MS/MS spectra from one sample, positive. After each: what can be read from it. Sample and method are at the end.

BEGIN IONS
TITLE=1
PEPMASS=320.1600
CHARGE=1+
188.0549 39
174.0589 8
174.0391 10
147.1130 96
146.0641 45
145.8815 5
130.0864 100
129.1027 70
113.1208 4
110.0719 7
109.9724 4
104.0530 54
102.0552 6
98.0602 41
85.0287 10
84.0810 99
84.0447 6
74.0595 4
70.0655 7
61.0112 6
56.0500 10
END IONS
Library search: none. Ranked ion formulas (unconfirmed): C16H22N3O4+ (score 0.37, explains 66%). Fragments with one fitting formula: 147.1130 C6H15N2O2+, 130.0864 C6H12NO2+, 129.1027 C6H13N2O+, 102.0552 C4H8NO2+, 98.0602 C5H8NO+, 85.0287 C4H5O2+, 84.0810 C5H10N+, 84.0447 C4H6NO+, 70.0655 C4H8N+, 56.0500 C3H6N+. Retention time: 27 s.

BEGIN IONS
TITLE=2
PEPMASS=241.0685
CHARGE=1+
241.0687 68 precursor
181.0473 100 C7H10NaO4+ (C2H4O2 lost)
159.0654 27 C7H11O4+ (C2H3NaO2 lost)
153.0524 5 C6H10NaO3+ (C3H4O3 lost)
97.0359 4
83.0604 5
79.0615 4
70.0653 4
END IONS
Likely triacetin, CC(=O)OCC(COC(C)=O)OC(C)=O or a close isomer (C9H14O6, [M+Na]+). Estimated probability 0.89. Retention time: 35 s.
Possible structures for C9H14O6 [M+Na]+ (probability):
  triacetin, CC(=O)OCC(COC(C)=O)OC(C)=O (0.39)
  1,1-diacetyloxypropan-2-yl acetate, CC(=O)OC(C)C(OC(C)=O)OC(C)=O (0.04)
  3,4-diacetyloxy-2-methylbutanoic acid, CC(=O)OCC(OC(C)=O)C(C)C(=O)O (0.03)
  something else (0.54)

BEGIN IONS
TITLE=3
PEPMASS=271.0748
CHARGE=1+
271.0748 39 precursor
237.0876 11 C11H13N2O4+ (H2S lost)
227.0854 18 C10H15N2O2S+ (CO2 lost)
219.0770 20 C11H11N2O3+ (H4OS lost)
219.0188 4
191.0390 7
182.0339 7
176.0947 26 C10H12N2O+•
175.0868 7 C10H11N2O+ (CH4O3S lost)
166.0740 4
163.0873 4 C9H11N2O+ (C2H4O3S lost)
153.0747 5
152.0709 100 C8H10NO2+ (C3H5NO2S lost)
150.0552 20 C8H8NO2+ (C3H7NO2S lost)
140.0340 6 C6H6NO3+ (C5H9NOS lost)
139.0504 24 C6H7N2O2+ (C5H8O2S lost)
138.0499 7
137.0460 9
134.0602 17 C8H8NO+ (C3H7NO3S lost)
85.0287 6 C4H5O2+ (C7H10N2O2S lost)
73.0288 4
70.0655 4
END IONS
Ion formula probably C11H15N2O4S+. Estimated probability 0.62. Retention time: 26 s.
Possible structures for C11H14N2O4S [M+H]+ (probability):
  Cc1ncc(CO)c(C2NC(C(=O)O)CS2)c1O (0.50)
  something else (0.50)

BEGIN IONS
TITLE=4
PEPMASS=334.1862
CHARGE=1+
334.1862 100 precursor
261.1269 34
257.1018 15 C12H17O6+ (C3H11NO lost)
245.0959 3
230.0793 3
215.0913 4 C10H15O5+ (C5H13NO2 lost)
211.0966 16
202.0704 4 C8H12NO5+ (C7H16O2 lost)
173.0806 26 C8H13O4+ (C7H15NO3 lost)
155.0709 14 C8H11O3+ (C7H17NO4 lost)
144.1019 5 C7H14NO2+ (C8H14O5 lost)
137.0599 67 C8H9O2+ (C7H19NO5 lost)
130.0489 3
127.0756 4 C7H11O2+
113.0599 3
109.0650 12 C7H9O+
86.0964 4 C5H12N+
86.0319 3
85.0286 86 C4H5O2+
84.0446 4 C4H6NO+
66.9756 3
60.0813 23 C3H10N+
END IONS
Probably CAR 8:1;O3, C15H27NO7, as [M+H]+. Estimated probability 0.85. Retention time: 32 s.

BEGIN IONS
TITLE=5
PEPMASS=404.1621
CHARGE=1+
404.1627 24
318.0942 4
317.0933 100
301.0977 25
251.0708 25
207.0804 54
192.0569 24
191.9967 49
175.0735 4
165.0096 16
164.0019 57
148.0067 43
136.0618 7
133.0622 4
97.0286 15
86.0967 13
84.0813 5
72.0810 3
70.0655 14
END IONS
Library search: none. Formula: undetermined. Fragments with one fitting formula: 136.0618 C5H6N5+, 97.0286 C5H5O2+, 86.0967 C5H12N+, 84.0813 C5H10N+, 70.0655 C4H8N+. Retention time: 29 s.

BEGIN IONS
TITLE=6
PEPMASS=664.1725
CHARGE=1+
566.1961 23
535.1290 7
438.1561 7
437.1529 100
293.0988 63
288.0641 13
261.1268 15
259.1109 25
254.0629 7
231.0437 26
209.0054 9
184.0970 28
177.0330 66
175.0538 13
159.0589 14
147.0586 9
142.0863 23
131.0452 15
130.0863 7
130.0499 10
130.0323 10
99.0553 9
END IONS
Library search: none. Formula: undetermined. Losses from the precursor: H3PO4 to 566.1961. Fragments with one fitting formula: 142.0863 C7H12NO2+, 130.0863 C6H12NO2+, 130.0499 C5H8NO3+, 99.0553 C4H7N2O+. Retention time: 31 s.

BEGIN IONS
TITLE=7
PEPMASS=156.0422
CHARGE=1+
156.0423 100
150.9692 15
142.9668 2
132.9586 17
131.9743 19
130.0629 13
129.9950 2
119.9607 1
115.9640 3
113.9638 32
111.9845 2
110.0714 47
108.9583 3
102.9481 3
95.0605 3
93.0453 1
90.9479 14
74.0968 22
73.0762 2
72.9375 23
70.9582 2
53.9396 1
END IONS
Likely inorganic or metal-containing ion. A better scan would help confirm this. Estimated probability 0.78. Retention time: 37 s.

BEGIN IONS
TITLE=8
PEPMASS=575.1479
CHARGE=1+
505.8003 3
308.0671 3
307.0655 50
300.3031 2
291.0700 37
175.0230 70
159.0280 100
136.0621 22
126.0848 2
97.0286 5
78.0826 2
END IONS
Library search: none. Formula: undetermined. Fragments with one fitting formula: 136.0621 C5H6N5+, 97.0286 C5H5O2+. Retention time: 28 s.

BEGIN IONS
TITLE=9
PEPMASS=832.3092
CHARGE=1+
325.1137 6 C12H21O10+
167.0901 3
166.0865 82 C9H12NO2+
163.0603 6 C6H11O5+
145.0497 25 C6H9O4+
131.0497 2
127.0393 9 C6H7O3+
121.0845 3
120.0809 100 C8H10N+
97.0287 5 C5H5O2+
85.0286 21 C4H5O2+
END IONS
Ion formula probably C33H54NO23+. Estimated probability 0.59. Retention time: 29 s.

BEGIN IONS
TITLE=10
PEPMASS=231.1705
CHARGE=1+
210.9220 7
192.9111 12
171.0655 2
107.0493 11 C7H7O+ (C4H16N2O2 lost)
87.0999 3
86.0966 100 C5H12N+ (C6H11NO3 lost)
85.0285 24 C4H5O2+ (C7H18N2O lost)
84.9599 11
83.0491 3
79.0544 3
70.0656 2
60.0812 4
END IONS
Ion formula probably C11H23N2O3+. Estimated probability 0.69. Retention time: 36 s.
Possible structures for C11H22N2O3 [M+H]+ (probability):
  Leucylvaline, CC(C)CC(N)C(=O)NC(C(=O)O)C(C)C (0.09)
  H-Ile-Val-OH, CCC(C)C(N)C(=O)NC(C(=O)O)C(C)C (0.09)
  something else (0.82)

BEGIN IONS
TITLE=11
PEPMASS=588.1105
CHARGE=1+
428.0363 11
348.0710 5
232.0839 4
136.0620 100 C5H6N5+
97.0286 16 C5H5O2+
END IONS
Likely CCOC1OC(COP(=O)(O)OP(=O)(O)OCC2OC(n3cnc4c(N)ncnc43)C(O)C2O)C(O)C1O or a close isomer (C17H27N5O14P2, [M+H]+). Class: Purine nucleotides. Estimated probability 0.70. Retention time: 24 s.
Possible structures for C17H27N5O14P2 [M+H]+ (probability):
  CCOC1OC(COP(=O)(O)OP(=O)(O)OCC2OC(n3cnc4c(N)ncnc43)C(O)C2O)C(O)C1O (0.70)
  something else (0.30)

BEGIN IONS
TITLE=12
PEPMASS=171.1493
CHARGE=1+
171.1494 94 precursor
148.9772 22
130.9665 10
125.9610 3
107.9509 2
92.0499 2
89.9399 3
89.0711 100 C3H9N2O+ (C6H10 lost)
86.0964 4
83.0859 16 C6H11+ (C3H8N2O lost)
72.0813 2
72.0447 73 C3H6NO+ (C6H13N lost)
56.9653 2
55.0548 7 C4H7+ (C5H12N2O lost)
END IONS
Likely formula C9H18N2O ([M+H]+, ion C9H19N2O+). Estimated probability 0.89. Retention time: 36 s.
Possible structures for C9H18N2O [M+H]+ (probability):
  3-Cyclohexyl-1,1-dimethylurea, CN(C)C(=O)NC1CCCCC1 (0.28)
  something else (0.72)

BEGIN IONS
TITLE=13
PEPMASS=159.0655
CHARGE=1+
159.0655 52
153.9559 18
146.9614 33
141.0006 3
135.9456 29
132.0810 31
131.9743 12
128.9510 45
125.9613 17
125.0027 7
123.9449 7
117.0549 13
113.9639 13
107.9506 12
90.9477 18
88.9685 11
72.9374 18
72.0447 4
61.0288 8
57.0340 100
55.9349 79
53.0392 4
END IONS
Ion formula probably C7H11O4+. Some main peaks are unassigned, so the spectrum may be mixed. Retention time: 56 s.

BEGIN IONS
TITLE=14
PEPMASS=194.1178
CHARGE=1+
194.1178 100 precursor
188.9247 20
170.9140 7
135.0442 74 C8H7O2+ (C3H9N lost)
107.0493 4 C7H7O+ (C4H9NO lost)
58.0656 20 C3H8N+ (C8H8O2 lost)
END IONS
[M]+ of C11H16NO2; a weak lead is (4-carboxyphenyl)methyl-trimethylazanium, C[N+](C)(C)Cc1ccc(C(=O)O)cc1 or something close to it. Class: Benzene and substituted derivatives. Estimated probability 0.52. Retention time: 39 s.
Possible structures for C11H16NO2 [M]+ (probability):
  (4-carboxyphenyl)methyl-trimethylazanium, C[N+](C)(C)Cc1ccc(C(=O)O)cc1 (0.43)
  (3-carboxyphenyl)methyl-trimethylazanium, C[N+](C)(C)Cc1cccc(C(=O)O)c1 (0.03)
  something else (0.54)

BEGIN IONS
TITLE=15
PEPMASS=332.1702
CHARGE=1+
332.1706 71 precursor
255.0864 14 C12H15O6+ (C3H11NO lost)
213.0757 8 C10H13O5+ (C5H13NO2 lost)
212.9251 3
171.0654 45 C8H11O4+ (C7H15NO3 lost)
159.0282 12 C6H7O5+ (C9H19NO2 lost)
153.0551 17 C8H9O3+ (C7H17NO4 lost)
145.0495 7 C6H9O4+ (C9H17NO3 lost)
144.1024 3
136.0620 3
135.0442 20 C8H7O2+ (C7H19NO5 lost)
129.1025 11
125.0601 11 C7H9O2+
111.0442 8 C6H7O2+
107.0493 14 C7H7O+
86.0968 6 C5H12N+
85.0286 100 C4H5O2+
84.0810 6 C5H10N+
83.0494 8 C5H7O+
79.0545 8 C6H7+
70.0655 6 C4H8N+
60.0812 12 C3H10N+
END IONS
Tentatively the lipid CAR 8:2;O3 (C15H25NO7, [M+H]+). Estimated probability 0.51. Retention time: 26 s.

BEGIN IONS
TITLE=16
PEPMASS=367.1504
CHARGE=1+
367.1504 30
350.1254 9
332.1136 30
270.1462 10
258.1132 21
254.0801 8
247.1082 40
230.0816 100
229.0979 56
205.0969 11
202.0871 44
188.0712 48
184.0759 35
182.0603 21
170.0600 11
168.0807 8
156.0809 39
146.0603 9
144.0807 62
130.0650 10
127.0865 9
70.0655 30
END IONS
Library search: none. Ranked ion formulas (unconfirmed): C17H23N2O7+ (score 0.67, explains 97%). Under C17H23N2O7+: peaks explained: 332.1136 C17H18NO6+, 258.1132 C15H16NO3+, 247.1082 C13H15N2O3+, 230.0816 C13H12NO3+, 229.0979 C13H13N2O2+, 205.0969 C11H13N2O2+, 202.0871 C12H12NO2+, 188.0712 C11H10NO2+, 184.0759 C12H10NO+, 182.0603 C12H8NO+, 170.0600 C11H8NO+, 168.0807 C12H10N+, 156.0809 C11H10N+, 146.0603 C9H8NO+, 144.0807 C10H10N+, 130.0650 C9H8N+, 127.0865 C6H11N2O+, 70.0655 C4H8N+. Losses from the precursor: H2O + NH3 to 332.1136, C6H10O5 to 205.0969. Retention time: 27 s.

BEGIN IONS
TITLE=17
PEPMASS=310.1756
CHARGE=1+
310.1752 43 precursor
214.1271 6
213.1237 100 C10H17N2O3+ (C5H7NO lost)
195.1128 12 C10H15N2O2+ (C5H9NO2 lost)
182.0806 4
167.1184 4
164.0182 3
136.0760 5 C8H10NO+ (C7H14N2O3 lost)
130.0498 5 C5H8NO3+ (C10H16N2O lost)
126.0553 26 C6H8NO2+ (C9H16N2O2 lost)
116.0707 30 C5H10NO2+ (C10H14N2O2 lost)
112.9791 3
98.0601 20 C5H8NO+
84.0446 6 C4H6NO+
79.8798 2
78.0182 3
70.0655 86 C4H8N+
59.9586 3
52.0797 2
END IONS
Likely Pro-Pro-Pro, O=C(O)C1CCCN1C(=O)C1CCCN1C(=O)C1CCCN1 or a close isomer (C15H23N3O4, [M+H]+). Class: Polypeptides. Estimated probability 0.78. Retention time: 31 s.
Possible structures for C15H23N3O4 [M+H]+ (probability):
  Pro-Pro-Pro, O=C(O)C1CCCN1C(=O)C1CCCN1C(=O)C1CCCN1 (0.78)
  something else (0.22)

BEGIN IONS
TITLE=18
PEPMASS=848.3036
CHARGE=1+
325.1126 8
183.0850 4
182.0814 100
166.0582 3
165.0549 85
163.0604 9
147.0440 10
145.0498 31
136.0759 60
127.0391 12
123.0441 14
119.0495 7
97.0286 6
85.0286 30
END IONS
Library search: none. Formula: undetermined. Fragments with one fitting formula: 163.0604 C6H11O5+, 145.0498 C6H9O4+, 136.0759 C8H10NO+, 127.0391 C6H7O3+, 123.0441 C7H7O2+, 97.0286 C5H5O2+, 85.0286 C4H5O2+. Retention time: 22 s.

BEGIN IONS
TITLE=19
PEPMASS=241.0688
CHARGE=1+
241.0682 67 precursor
221.2757 3
181.0473 100 C7H10NaO4+ (C2H4O2 lost)
159.0655 38 C7H11O4+ (C2H3NaO2 lost)
83.0105 5 C2H4NaO2+ (C7H10O4 lost)
78.9349 3
END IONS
Tentatively triacetin, CC(=O)OCC(COC(C)=O)OC(C)=O (C9H14O6, [M+Na]+). Class: Glycerolipids. Estimated probability 0.69. Retention time: 65 s.
Possible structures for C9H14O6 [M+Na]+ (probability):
  triacetin, CC(=O)OCC(COC(C)=O)OC(C)=O (0.69)
  something else (0.31)

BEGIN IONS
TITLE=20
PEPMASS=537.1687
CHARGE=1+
409.0868 6
265.0318 3
231.0436 100
199.0714 9 C8H11N2O4+
185.0382 12
155.0818 10 C7H11N2O2+
153.0655 2
137.0460 87 C5H5N4O+ (*n1cnc2c(=O)nc[nH]c21)
85.0286 2
END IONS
[2M+H]+ of C10H12N4O5, probably Inosine, O=c1nc[nH]c2c1ncn2C1OC(CO)C(O)C1O. Another ion of the same compound would help confirm this. Estimated probability 0.82. Retention time: 23 s.

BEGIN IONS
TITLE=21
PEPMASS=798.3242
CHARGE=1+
325.1135 14 C12H21O10+
289.0914 2
163.0603 19 C6H11O5+
145.0497 63 C6H9O4+
133.1055 4
132.1020 96 C6H14NO2+
127.0391 30 C6H7O3+
109.0286 5 C6H5O2+
99.0441 2
97.0285 14 C5H5O2+
91.0390 4 C3H7O3+
87.0999 2
86.0966 100 C5H12N+
85.0286 62 C4H5O2+
69.0339 3
61.0289 3
END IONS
Ion formula probably C30H56NO23+. Estimated probability 0.72. Retention time: 22 s.

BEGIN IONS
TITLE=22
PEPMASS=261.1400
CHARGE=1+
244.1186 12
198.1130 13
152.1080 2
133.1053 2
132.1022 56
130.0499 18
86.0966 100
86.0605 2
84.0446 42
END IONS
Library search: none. Formula: undetermined. Fragments with one fitting formula: 132.1022 C6H14NO2+, 86.0966 C5H12N+, 84.0446 C4H6NO+. Retention time: 52 s.

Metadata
Species: Mus musculus
MS platform: Q Exactive
Preparation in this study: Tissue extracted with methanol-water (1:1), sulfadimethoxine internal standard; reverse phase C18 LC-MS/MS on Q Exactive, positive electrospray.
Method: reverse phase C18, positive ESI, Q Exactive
Extract: methanol-water (1:1)
Dataset: ABX 3D Mouse Plates 1-16
